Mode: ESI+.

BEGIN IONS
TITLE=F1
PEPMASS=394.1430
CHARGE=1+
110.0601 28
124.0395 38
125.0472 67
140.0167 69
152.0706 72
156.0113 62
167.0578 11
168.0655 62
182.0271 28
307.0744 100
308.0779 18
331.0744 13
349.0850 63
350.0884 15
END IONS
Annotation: Best ion formula, uncertain: C18H24N3O5S+. Retention 154 s.
Assigned peaks: 349.0850 C16H17N2O5S+ (loss of C2H7N) | 331.0744 C16H15N2O4S+ (loss of C2H9NO) | 307.0744 C14H15N2O4S+ (loss of C4H9NO) | 182.0271 C8H8NO2S+ | 168.0655 C8H10NO3+ | 167.0578 C8H9NO3+• | 156.0113 C6H6NO2S+ | 152.0706 C8H10NO2+ | 140.0167 C6H6NOS+ | 125.0472 C6H7NO2+• | 124.0395 C6H6NO2+ | 110.0601 C6H8NO+

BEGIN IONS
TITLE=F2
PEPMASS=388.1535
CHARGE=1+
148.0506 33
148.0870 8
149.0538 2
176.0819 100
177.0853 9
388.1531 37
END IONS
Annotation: [M+H]+ of C19H22ClN5O2; best candidate, uncertain: 4'-hydroxytrazodone, O=c1n(CCCN2CCN(c3ccc(O)c(Cl)c3)CC2)nc2ccccn12. Likely class: Diazinanes. Retention 154 s.
Structure candidates for C19H22ClN5O2 [M+H]+, most likely first: 63% 4'-hydroxytrazodone, O=c1n(CCCN2CCN(c3ccc(O)c(Cl)c3)CC2)nc2ccccn12 | 4% O=c1n(CCC[N+]2([O-])CCN(c3cccc(Cl)c3)CC2)nc2ccccn12 | 33% something else
Assigned peaks: 388.1531 precursor | 176.0819 C9H10N3O+ | 148.0870 C8H10N3+ | 148.0506 C7H6N3O+

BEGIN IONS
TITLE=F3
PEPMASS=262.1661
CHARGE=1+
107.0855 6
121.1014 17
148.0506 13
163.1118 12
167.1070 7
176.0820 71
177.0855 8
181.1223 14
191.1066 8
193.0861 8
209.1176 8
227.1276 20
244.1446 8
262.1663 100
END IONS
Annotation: Best ion formula, uncertain: C12H24NO5+. This scan alone may not settle the call. Retention 155 s.

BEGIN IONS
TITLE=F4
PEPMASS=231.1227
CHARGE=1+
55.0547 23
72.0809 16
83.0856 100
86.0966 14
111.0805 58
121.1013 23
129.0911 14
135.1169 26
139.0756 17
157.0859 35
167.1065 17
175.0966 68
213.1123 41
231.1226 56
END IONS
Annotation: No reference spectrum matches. No formula scored well. Mass differences fit H2O to 213.1123, CH2O2 + H2O to 167.1065. Fragments with one fitting formula: 157.0859 C8H13O3+, 129.0911 C7H13O2+, 121.1013 C9H13+, 111.0805 C7H11O+, 86.0966 C5H12N+, 83.0856 C6H11+, 72.0809 C4H10N+, 55.0547 C4H7+. Retention 155 s.

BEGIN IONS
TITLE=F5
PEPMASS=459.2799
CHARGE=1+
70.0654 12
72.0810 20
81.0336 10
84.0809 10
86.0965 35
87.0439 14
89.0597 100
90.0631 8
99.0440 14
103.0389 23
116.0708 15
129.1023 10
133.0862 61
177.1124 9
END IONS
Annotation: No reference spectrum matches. No formula scored well. Fragments with one fitting formula: 133.0862 C6H13O3+, 129.1023 C6H13N2O+, 116.0708 C5H10NO2+, 103.0389 C4H7O3+, 99.0440 C5H7O2+, 89.0597 C4H9O2+, 87.0439 C4H7O2+, 86.0965 C5H12N+, 84.0809 C5H10N+, 81.0336 C5H5O+, 72.0810 C4H10N+, 70.0654 C4H8N+. Often a marker: 133.0862 (polyethylene glycol unit), 89.0597 (polyethylene glycol unit), 86.0965 (leucine or isoleucine immonium); isomers are possible. Retention 157 s.

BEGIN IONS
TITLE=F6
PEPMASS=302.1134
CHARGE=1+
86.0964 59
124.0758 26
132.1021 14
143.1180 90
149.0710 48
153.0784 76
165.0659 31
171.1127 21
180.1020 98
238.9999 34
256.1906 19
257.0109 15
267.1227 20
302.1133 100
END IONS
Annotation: Best ion formula, uncertain: C15H16N3O4+. This scan alone may not settle the call. Retention 158 s.

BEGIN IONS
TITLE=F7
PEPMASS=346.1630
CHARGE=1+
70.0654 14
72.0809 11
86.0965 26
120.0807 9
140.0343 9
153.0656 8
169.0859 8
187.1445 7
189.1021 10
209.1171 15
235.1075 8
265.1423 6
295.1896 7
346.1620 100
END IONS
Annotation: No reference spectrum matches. No formula scored well. Fragments with one fitting formula: 153.0656 C7H9N2O2+, 140.0343 C6H6NO3+, 120.0807 C8H10N+, 86.0965 C5H12N+, 72.0809 C4H10N+, 70.0654 C4H8N+. Often a marker: 120.0807 (phenylalanine immonium), 86.0965 (leucine or isoleucine immonium), 70.0654 (proline immonium); isomers are possible. Retention 158 s.

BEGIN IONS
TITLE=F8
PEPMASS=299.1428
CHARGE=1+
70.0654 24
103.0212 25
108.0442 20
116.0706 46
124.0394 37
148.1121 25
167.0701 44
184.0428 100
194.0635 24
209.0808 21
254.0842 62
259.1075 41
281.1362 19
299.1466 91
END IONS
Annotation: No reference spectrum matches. Tentative formulas, best first: C14H23N2O3S+, score 0.09. Mass differences fit C2H7N to 254.0842. Fragments with one fitting formula: 148.1121 C10H14N+, 124.0394 C6H6NO2+, 116.0706 C5H10NO2+, 108.0442 C6H6NO+, 70.0654 C4H8N+. Often a marker: 70.0654 (proline immonium); isomers are possible. Retention 159 s.

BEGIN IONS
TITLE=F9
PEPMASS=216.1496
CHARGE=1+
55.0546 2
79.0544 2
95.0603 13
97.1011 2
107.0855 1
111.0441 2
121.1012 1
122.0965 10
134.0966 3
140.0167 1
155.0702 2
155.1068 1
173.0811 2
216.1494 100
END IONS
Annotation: C13H18N3+; most likely C13H17N3 as [M+H]+. No structure assigned. Retention 160 s.
Assigned peaks: 216.1494 precursor | 134.0966 C9H12N+ (loss of C4H6N2) | 122.0965 C8H12N+ (loss of C5H6N2) | 121.1012 C9H13+ (loss of C4H5N3) | 107.0855 C8H11+ (loss of C5H7N3) | 97.1011 C7H13+ (loss of C6H5N3) | 95.0603 C5H7N2+ (loss of C8H11N) | 79.0544 C6H7+ (loss of C7H11N3) | 55.0546 C4H7+ (loss of C9H11N3)

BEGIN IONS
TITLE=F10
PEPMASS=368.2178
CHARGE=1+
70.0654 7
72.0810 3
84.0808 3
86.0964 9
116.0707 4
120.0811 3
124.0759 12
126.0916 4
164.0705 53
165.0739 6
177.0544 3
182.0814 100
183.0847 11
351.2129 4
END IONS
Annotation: Best ion formula, uncertain: C18H30N3O5+. Another ion of the same compound would help confirm this. Retention 163 s.
Assigned peaks: 182.0814 C9H12NO3+ (loss of C9H18N2O2) | 164.0705 C9H10NO2+ | 126.0916 C7H12NO+ | 124.0759 C7H10NO+ | 86.0964 C5H12N+ | 70.0654 C4H8N+

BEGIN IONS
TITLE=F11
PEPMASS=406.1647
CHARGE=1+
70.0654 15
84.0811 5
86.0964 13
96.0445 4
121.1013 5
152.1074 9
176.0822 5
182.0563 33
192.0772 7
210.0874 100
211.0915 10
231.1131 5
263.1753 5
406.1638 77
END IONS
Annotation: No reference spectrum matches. Tentative formulas, best first: C16H28N3O7S+, score 0.08. Fragments with one fitting formula: 152.1074 C9H14NO+, 86.0964 C5H12N+, 70.0654 C4H8N+. Retention 164 s.

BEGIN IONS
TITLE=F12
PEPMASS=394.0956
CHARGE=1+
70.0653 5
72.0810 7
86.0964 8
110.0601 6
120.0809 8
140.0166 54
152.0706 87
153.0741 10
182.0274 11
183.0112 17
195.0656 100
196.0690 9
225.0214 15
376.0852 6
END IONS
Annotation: Best ion formula, uncertain: C18H20NO7S+. Retention 165 s.
Assigned peaks: 376.0852 C18H18NO6S+ (loss of H2O) | 225.0214 C10H9O4S+ (loss of C8H11NO3) | 195.0656 C10H11O4+ (loss of C8H9NO3S) | 183.0112 C8H7O3S+ | 182.0274 C8H8NO2S+ | 152.0706 C8H10NO2+ | 140.0166 C6H6NOS+ | 120.0809 C8H10N+ | 110.0601 C6H8NO+ | 86.0964 C5H12N+ | 72.0810 C4H10N+ | 70.0653 C4H8N+

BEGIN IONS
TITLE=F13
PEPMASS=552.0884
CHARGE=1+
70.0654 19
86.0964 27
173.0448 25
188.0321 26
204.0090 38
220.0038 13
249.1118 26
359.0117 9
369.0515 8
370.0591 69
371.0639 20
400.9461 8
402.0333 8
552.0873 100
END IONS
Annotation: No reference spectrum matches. No formula scored well. Fragments with one fitting formula: 86.0964 C5H12N+, 70.0654 C4H8N+. Often a marker: 86.0964 (leucine or isoleucine immonium), 70.0654 (proline immonium); isomers are possible. Retention 167 s.

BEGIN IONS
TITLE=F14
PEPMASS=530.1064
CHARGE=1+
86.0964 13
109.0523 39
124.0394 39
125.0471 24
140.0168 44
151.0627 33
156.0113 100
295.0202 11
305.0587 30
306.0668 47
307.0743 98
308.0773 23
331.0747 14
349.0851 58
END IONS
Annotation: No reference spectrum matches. No formula scored well. Fragments with one fitting formula: 124.0394 C6H6NO2+, 86.0964 C5H12N+. Retention 169 s.

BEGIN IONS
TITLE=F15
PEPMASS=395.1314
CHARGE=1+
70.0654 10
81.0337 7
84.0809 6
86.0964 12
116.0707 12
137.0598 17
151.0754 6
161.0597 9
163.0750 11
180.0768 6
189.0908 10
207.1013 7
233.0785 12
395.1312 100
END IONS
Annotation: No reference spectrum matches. No formula scored well. Mass differences fit C6H10O5 to 233.0785. Fragments with one fitting formula: 116.0707 C5H10NO2+, 86.0964 C5H12N+, 84.0809 C5H10N+, 81.0337 C5H5O+, 70.0654 C4H8N+. Often a marker: 86.0964 (leucine or isoleucine immonium), 84.0809 (lysine or pipecolate immonium), 70.0654 (proline immonium); isomers are possible. Retention 172 s.

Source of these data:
Source: Homo sapiens
Instrument: Q Exactive
Study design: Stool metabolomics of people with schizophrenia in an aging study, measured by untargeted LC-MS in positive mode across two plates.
Material: stool
Clinical group: schizophrenia
Method: positive mode, Q Exactive
Project: Schizophrenia and aging study
Tags: Metabolomics, Stool, LC/MS
